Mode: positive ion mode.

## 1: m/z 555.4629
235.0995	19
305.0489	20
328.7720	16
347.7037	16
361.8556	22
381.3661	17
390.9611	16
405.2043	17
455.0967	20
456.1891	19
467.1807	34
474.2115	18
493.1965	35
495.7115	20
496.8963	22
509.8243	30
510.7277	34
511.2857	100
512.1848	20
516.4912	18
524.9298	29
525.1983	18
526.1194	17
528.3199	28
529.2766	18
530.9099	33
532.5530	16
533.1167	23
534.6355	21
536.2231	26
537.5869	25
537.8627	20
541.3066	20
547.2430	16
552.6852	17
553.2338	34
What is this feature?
Ion formula probably C33H63O6+. Some main peaks are unassigned, so the spectrum may be mixed. Retention 18.8 min.

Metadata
Organism: Fungi
Acquired on: amaZon X
Preparation in this study: Crude extracts of fungal strains in pure culture analysed by UPLC-ESI-MS/MS on an amaZon X ion trap.
This injection: method: UPLC-ESI-MS/MS, amaZon X; setting: root endosphere isolate; material: crude extract of pure fungal culture
Dataset: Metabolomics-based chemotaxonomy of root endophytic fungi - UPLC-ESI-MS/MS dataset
